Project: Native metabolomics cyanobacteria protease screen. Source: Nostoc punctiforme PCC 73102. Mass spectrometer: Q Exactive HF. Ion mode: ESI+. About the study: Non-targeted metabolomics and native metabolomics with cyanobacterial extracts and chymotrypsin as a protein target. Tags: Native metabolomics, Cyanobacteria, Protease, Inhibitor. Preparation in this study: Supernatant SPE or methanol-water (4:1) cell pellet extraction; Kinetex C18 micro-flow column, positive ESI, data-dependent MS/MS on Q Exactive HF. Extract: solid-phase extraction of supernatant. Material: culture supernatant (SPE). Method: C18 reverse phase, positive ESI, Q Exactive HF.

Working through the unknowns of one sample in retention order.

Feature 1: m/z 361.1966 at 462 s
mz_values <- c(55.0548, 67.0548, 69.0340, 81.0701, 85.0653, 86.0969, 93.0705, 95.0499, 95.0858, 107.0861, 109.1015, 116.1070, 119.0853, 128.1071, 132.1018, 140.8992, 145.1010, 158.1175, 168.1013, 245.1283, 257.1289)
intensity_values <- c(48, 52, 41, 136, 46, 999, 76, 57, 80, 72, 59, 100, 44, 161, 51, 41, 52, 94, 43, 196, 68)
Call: By mass alone: 158.1175 C8H16NO2+, 132.1018 C6H14NO2+, 128.1071 C7H14NO+, 116.1070 C6H14NO+, 109.1015 C8H13+, 107.0861 C8H11+, 95.0858 C7H11+, 93.0705 C7H9+, 86.0969 C5H12N+, 81.0701 C6H9+, 67.0548 C5H7+. Commonly read as 86.0969 (leucine or isoleucine immonium), though other structures fit. Ranked ion formulas (unconfirmed): C16H29N2O7+ (78% of fragment height).

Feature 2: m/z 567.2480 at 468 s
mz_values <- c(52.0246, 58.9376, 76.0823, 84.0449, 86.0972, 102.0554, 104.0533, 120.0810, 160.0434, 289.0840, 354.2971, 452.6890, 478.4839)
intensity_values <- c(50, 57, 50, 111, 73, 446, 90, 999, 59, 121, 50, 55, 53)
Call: By mass alone: 120.0810 C8H10N+, 102.0554 C4H8NO2+, 84.0449 C4H6NO+. Commonly read as 120.0810 (phenylalanine immonium), though other structures fit. Ranked ion formulas (unconfirmed): C26H39N4O8S+ (64% of fragment height).

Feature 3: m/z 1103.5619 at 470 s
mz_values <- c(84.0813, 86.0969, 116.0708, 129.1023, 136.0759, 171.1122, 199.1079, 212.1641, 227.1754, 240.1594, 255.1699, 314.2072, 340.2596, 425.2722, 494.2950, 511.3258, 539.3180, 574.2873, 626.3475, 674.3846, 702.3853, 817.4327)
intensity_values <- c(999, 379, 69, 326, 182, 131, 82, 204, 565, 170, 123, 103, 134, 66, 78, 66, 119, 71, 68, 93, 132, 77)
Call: By mass alone: 136.0759 C8H10NO+, 129.1023 C6H13N2O+, 116.0708 C5H10NO2+, 86.0969 C5H12N+, 84.0813 C5H10N+. Commonly read as 136.0759 (tyrosine immonium), 86.0969 (leucine or isoleucine immonium), 84.0813 (lysine or pipecolate immonium), though other structures fit.
